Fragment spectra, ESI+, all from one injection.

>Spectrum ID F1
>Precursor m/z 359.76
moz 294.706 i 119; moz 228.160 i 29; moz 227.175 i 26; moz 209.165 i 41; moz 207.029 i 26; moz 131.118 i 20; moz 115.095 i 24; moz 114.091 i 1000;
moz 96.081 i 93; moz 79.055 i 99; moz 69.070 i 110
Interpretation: Small ions: 114.091 C6H12NO+, 96.081 C6H10N+, 79.055 C6H7+, 69.070 C5H9+. Eluted at 108 s.

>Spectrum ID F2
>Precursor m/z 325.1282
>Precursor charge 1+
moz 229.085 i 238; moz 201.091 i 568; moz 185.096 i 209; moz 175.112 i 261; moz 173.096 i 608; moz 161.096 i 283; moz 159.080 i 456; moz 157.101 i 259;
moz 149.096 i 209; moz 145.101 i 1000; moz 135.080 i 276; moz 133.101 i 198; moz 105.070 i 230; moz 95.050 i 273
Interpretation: Small ions: 161.096 C11H13O+, 159.080 C11H11O+, 157.101 C12H13+, 145.101 C11H13+, 135.080 C9H11O+, 133.101 C10H13+, 105.070 C8H9+, 95.050 C6H7O+. Eluted at 110 s.

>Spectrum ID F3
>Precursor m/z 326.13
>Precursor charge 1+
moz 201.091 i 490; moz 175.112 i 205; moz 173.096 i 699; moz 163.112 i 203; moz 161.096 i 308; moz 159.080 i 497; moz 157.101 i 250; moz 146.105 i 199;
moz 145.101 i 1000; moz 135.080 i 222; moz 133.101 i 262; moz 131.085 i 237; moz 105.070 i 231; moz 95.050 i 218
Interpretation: Small ions: 173.096 C12H13O+, 161.096 C11H13O+, 159.080 C11H11O+, 157.101 C12H13+, 145.101 C11H13+, 135.080 C9H11O+, 133.101 C10H13+, 131.085 C10H11+, 105.070 C8H9+, 95.050 C6H7O+. Eluted at 110 s.

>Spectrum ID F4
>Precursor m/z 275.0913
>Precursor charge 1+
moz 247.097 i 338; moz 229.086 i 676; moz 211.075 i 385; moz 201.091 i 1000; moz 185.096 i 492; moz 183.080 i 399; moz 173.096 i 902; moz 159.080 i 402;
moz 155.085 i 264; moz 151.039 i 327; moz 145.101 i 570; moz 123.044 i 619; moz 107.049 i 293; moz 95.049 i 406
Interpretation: Small ions: 155.085 C12H11+, 145.101 C11H13+, 123.044 C7H7O2+, 107.049 C7H7O+, 95.049 C6H7O+. Eluted at 110 s.

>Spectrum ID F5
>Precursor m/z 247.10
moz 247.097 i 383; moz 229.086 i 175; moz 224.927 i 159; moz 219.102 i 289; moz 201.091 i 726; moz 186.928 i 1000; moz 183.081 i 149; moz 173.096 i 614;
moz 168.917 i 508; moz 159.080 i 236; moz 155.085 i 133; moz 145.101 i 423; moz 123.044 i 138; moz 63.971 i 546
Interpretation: Small ions: 155.085 C12H11+, 145.101 C11H13+. Eluted at 111 s.

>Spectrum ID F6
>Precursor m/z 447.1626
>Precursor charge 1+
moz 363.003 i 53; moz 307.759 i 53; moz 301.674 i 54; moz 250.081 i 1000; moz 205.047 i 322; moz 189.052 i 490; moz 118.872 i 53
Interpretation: Unassigned. Eluted at 111 s.

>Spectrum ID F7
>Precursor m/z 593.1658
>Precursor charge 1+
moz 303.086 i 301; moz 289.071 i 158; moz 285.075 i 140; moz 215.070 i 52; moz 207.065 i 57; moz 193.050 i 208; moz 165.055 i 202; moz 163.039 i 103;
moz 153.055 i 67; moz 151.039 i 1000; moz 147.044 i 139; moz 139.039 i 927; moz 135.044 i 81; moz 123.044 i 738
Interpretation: Small ions: 153.055 C8H9O3+, 139.039 C7H7O3+, 123.044 C7H7O2+. Eluted at 113 s.

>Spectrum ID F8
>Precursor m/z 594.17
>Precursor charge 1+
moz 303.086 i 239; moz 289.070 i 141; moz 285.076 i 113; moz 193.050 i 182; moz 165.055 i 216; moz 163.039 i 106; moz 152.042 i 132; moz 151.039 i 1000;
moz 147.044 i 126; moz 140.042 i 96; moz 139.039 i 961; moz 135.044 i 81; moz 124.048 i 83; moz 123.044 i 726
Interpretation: Best ion formula, uncertain: C31H29O12+. What was isolated is the M+1 isotope of that ion. Confidence 0.80. Eluted at 113 s.

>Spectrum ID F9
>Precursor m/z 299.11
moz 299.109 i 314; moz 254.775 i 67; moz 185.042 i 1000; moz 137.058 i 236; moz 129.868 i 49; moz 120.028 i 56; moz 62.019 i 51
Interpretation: No annotation. Eluted at 114 s.

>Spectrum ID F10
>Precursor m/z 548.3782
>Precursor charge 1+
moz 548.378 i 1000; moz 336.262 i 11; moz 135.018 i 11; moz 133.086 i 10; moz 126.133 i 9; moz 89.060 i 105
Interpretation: Small ions: 133.086 C6H13O3+, 89.060 C4H9O2+. Eluted at 122 s.

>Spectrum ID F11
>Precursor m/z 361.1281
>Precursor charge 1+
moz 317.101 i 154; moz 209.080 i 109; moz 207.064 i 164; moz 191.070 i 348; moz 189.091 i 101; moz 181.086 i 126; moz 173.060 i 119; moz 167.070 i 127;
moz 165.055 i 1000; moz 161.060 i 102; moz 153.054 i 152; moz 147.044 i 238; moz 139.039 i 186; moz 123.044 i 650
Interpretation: Small ions: 139.039 C7H7O3+, 123.044 C7H7O2+. Eluted at 123 s.

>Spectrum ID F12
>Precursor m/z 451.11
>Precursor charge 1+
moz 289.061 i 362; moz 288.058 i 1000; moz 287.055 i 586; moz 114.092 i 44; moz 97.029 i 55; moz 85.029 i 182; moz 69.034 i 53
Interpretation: Small ions: 97.029 C5H5O2+, 85.029 C4H5O2+. Eluted at 130 s.

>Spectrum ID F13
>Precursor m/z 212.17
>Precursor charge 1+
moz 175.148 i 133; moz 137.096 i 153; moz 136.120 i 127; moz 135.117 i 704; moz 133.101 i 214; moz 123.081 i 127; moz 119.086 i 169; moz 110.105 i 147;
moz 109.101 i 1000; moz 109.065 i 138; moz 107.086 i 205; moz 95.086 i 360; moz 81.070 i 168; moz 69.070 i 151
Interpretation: No annotation. Eluted at 132 s.

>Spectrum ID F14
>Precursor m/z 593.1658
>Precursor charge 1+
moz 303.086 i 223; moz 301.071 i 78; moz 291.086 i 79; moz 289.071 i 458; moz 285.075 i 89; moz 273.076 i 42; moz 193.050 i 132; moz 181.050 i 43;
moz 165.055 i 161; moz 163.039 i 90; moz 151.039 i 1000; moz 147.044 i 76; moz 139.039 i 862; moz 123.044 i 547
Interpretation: Small ions: 139.039 C7H7O3+, 123.044 C7H7O2+. Eluted at 138 s.

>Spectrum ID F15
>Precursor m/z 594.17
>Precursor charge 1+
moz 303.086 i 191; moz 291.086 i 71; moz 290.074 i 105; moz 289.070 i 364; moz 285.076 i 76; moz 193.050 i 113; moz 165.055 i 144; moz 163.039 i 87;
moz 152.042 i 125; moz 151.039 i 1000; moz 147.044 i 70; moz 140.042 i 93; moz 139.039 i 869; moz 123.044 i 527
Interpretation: Best ion formula, uncertain: C31H29O12+. What was isolated is the M+1 isotope of that ion. Confidence 0.84. Eluted at 139 s.

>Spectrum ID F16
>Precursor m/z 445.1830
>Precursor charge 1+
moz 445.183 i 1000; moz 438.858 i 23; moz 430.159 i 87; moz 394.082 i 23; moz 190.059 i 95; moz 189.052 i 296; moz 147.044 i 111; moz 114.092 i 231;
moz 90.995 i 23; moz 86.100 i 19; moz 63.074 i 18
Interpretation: Small ions: 114.092 C6H12NO+. Eluted at 139 s.

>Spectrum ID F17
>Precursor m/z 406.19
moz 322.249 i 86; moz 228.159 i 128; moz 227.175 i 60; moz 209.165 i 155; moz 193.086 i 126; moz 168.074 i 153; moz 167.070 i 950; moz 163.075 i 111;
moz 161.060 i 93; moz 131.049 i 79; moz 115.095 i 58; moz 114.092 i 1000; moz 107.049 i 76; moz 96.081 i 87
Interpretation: Small ions: 114.092 C6H12NO+, 107.049 C7H7O+, 96.081 C6H10N+. Eluted at 140 s.

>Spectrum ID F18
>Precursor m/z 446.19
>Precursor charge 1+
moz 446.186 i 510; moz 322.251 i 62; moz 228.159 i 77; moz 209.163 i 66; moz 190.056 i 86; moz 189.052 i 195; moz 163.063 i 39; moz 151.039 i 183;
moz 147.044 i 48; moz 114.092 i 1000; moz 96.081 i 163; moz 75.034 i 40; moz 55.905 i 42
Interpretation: Small ions: 114.092 C6H12NO+, 96.081 C6H10N+. Eluted at 140 s.

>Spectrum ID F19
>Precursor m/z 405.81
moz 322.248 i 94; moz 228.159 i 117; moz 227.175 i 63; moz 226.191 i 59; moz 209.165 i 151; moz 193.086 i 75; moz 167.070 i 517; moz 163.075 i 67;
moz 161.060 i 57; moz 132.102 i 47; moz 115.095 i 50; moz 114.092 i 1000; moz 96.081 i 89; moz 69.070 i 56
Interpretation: Small ions: 114.092 C6H12NO+, 96.081 C6H10N+, 69.070 C5H9+. Eluted at 140 s.

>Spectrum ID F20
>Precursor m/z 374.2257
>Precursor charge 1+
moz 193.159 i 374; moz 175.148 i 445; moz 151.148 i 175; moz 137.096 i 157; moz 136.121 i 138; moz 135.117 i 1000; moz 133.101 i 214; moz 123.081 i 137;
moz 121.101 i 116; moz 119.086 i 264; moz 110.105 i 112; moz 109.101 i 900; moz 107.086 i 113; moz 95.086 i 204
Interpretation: Likely formula C19H32O7 ([M+H]+, ion C19H33O7+). Likely class: Fatty Acyls. What was isolated is the M+1 isotope of that ion. Confidence 0.87. Eluted at 143 s.

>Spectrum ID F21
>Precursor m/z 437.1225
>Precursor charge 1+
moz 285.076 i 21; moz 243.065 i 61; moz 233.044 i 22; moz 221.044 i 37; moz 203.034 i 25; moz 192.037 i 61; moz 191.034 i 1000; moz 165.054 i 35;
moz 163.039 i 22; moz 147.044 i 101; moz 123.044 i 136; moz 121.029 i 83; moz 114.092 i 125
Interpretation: Small ions: 123.044 C7H7O2+, 114.092 C6H12NO+. Eluted at 149 s.

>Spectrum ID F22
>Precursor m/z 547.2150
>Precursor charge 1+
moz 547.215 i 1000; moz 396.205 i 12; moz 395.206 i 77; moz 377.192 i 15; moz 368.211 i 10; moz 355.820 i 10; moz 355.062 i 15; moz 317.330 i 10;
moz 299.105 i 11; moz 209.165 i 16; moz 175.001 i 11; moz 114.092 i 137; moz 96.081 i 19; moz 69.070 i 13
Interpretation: Small ions: 114.092 C6H12NO+, 96.081 C6H10N+, 69.070 C5H9+. Eluted at 149 s.

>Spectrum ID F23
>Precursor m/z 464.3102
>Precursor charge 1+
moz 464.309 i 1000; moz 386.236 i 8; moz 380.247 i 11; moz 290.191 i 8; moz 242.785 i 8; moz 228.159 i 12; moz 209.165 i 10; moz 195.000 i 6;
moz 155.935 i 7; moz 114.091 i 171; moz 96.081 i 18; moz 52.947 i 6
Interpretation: Small ions: 114.091 C6H12NO+, 96.081 C6H10N+. Eluted at 162 s.

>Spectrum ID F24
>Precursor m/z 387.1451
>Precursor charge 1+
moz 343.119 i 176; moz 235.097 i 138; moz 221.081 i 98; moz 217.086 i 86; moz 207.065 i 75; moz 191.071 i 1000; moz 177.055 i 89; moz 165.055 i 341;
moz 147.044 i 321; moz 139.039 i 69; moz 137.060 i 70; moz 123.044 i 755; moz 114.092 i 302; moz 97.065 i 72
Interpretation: Small ions: 139.039 C7H7O3+, 137.060 C8H9O2+, 123.044 C7H7O2+, 114.092 C6H12NO+, 97.065 C6H9O+. Eluted at 163 s.

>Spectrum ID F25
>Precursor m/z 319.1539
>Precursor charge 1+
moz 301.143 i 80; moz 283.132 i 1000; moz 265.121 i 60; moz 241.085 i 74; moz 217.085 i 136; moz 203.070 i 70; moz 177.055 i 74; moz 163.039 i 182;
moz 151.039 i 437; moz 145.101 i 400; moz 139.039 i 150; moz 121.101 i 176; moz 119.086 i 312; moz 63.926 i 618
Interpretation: Small ions: 151.039 C8H7O3+, 145.101 C11H13+, 139.039 C7H7O3+, 121.101 C9H13+, 119.086 C9H11+. Eluted at 165 s.

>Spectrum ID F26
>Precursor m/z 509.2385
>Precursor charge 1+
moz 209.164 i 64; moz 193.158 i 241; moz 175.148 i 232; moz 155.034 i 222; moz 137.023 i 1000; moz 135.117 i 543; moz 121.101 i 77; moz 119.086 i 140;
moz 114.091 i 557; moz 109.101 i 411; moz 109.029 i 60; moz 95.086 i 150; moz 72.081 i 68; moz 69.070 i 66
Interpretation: Small ions: 155.034 C7H7O4+, 135.117 C10H15+, 121.101 C9H13+, 119.086 C9H11+, 114.091 C6H12NO+, 109.101 C8H13+, 109.029 C6H5O2+, 95.086 C7H11+, 72.081 C4H10N+, 69.070 C5H9+. Eluted at 166 s.

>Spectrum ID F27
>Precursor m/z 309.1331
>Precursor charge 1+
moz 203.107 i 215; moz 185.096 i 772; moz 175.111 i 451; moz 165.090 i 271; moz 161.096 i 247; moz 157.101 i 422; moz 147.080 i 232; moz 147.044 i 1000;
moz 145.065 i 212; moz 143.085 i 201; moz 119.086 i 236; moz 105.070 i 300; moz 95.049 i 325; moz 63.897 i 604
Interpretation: Small ions: 161.096 C11H13O+, 157.101 C12H13+, 145.065 C10H9O+, 119.086 C9H11+, 105.070 C8H9+, 95.049 C6H7O+. Eluted at 166 s.

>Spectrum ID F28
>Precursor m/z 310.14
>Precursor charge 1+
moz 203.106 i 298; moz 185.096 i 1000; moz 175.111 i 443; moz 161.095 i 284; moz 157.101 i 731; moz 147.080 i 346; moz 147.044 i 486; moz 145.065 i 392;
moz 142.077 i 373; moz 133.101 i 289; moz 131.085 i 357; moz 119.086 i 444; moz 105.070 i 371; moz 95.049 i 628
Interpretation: Small ions: 147.080 C10H11O+, 145.065 C10H9O+, 133.101 C10H13+, 131.085 C10H11+, 119.086 C9H11+, 105.070 C8H9+, 95.049 C6H7O+. Eluted at 167 s.

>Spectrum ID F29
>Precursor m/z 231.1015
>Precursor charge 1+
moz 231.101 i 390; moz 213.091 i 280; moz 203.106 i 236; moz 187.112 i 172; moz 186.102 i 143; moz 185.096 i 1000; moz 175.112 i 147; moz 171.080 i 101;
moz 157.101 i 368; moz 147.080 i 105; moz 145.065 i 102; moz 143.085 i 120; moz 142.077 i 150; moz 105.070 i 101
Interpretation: Small ions: 143.085 C11H11+, 105.070 C8H9+. Eluted at 167 s.

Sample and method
Species: Euphorbiaceae
Acquired on: Q-Exactive Plus
Preparation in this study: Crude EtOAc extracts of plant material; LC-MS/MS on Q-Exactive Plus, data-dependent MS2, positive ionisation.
Setting: New Caledonia
Method: Q-Exactive Plus, ddMS2, positive mode
Material: plant crude extract
Extract: ethyl acetate
Study: New Caledonian Euphorbiaceae part2
MassIVE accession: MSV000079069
